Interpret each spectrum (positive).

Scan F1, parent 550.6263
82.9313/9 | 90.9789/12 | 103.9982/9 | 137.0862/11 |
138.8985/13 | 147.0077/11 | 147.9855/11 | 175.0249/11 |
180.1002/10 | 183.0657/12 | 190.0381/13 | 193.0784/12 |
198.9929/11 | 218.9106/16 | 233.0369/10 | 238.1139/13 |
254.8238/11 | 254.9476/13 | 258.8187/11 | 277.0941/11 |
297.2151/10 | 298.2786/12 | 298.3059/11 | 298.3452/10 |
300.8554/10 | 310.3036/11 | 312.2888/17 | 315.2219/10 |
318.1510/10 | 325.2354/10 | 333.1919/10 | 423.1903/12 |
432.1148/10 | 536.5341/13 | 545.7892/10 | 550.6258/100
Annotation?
Ion formula probably C38H80N+. A better scan would help confirm this. Much of the strong signal is not assigned to this ion. RT 12.8 min.

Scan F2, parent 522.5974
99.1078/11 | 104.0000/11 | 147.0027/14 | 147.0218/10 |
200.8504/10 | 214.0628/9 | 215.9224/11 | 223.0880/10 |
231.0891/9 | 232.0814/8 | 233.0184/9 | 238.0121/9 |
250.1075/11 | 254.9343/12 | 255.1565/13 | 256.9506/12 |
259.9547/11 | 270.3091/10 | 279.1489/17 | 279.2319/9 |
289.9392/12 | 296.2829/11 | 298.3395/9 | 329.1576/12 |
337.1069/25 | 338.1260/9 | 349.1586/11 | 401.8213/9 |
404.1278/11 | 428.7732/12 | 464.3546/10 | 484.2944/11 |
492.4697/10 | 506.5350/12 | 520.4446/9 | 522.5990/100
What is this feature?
Ion formula probably C36H76N+. A better scan would help confirm this. Much of the strong signal is not assigned to this ion. RT 11.7 min.

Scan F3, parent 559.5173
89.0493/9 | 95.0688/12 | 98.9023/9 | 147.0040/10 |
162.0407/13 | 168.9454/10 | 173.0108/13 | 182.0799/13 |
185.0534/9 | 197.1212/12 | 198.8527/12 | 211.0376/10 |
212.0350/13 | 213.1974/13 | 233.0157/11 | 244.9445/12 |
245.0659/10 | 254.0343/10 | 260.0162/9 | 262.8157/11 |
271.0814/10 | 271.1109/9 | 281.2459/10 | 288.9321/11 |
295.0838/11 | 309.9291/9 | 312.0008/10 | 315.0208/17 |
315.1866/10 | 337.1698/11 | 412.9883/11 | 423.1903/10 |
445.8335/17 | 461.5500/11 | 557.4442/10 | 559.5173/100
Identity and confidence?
Ion formula probably C34H68N2NaO2+. Another ion of the same compound would help confirm this. RT 12.7 min.

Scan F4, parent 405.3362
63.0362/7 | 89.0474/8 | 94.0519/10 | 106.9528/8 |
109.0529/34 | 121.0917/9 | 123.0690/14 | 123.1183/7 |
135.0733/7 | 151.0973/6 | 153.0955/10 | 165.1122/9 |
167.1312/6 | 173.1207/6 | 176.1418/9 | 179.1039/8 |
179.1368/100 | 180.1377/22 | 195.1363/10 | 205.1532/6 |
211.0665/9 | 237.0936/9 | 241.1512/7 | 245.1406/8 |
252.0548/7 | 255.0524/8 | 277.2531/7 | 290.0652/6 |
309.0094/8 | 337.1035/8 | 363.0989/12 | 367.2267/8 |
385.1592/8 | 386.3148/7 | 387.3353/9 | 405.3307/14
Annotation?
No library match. Formula: undetermined. RT 8.1 min.

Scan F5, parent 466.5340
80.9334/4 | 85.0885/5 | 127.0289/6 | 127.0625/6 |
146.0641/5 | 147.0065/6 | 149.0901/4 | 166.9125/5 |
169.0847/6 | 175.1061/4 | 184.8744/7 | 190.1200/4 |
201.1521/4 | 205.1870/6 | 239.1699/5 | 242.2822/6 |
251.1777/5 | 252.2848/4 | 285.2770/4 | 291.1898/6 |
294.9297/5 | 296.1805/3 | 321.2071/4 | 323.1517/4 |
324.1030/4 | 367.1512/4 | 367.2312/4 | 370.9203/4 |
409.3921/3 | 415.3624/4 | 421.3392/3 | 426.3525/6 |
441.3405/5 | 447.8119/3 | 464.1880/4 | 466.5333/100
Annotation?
Ion formula probably C32H68N+. A better scan would help confirm this. RT 9.2 min.

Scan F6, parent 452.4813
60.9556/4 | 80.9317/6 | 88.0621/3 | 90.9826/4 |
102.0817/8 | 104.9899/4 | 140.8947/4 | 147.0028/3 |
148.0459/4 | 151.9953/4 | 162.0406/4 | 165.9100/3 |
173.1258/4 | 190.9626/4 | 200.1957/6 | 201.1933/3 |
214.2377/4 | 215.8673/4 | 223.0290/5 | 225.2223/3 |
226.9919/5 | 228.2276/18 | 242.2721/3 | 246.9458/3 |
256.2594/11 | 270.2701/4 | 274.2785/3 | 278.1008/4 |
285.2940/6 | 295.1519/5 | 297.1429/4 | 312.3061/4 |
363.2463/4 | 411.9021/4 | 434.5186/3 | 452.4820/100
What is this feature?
Ion formula probably C30H62NO+. A better scan would help confirm this. RT 11.9 min.

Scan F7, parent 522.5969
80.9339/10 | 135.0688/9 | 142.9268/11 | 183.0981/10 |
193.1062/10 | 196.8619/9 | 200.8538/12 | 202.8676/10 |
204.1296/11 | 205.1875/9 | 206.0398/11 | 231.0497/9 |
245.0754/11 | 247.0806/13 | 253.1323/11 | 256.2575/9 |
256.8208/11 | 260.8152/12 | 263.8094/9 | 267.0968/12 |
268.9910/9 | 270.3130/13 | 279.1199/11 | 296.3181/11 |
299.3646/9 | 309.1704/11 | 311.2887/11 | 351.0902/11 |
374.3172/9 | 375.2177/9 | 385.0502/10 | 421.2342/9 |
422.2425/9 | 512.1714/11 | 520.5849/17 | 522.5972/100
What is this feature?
Ion formula probably C36H76N+. Much of the strong signal is not assigned to this ion. RT 10.4 min.

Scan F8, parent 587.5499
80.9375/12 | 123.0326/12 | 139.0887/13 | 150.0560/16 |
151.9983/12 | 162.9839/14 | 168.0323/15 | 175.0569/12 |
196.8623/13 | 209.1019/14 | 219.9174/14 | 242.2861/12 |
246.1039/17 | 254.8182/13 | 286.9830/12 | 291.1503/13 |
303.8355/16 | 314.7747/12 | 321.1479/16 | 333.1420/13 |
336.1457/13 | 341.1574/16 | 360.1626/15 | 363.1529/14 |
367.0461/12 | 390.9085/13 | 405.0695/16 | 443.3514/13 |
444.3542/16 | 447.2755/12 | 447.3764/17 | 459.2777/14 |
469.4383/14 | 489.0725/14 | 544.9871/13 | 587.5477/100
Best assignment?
Ion formula probably C36H72N2NaO2+. Another ion of the same compound would help confirm this. Much of the strong signal is not assigned to this ion. RT 10.5 min.

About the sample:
Species named by the depositors: Porites
Mass spectrometer: maXis
Study design: Metabolomics of coral and algal interface samples, with Porites coral listed as the organism. Blanks and pooled QC runs are included.
Method: maXis QTOF
Title: Coral Interface Metabolomics
Tags: Coral
Accession: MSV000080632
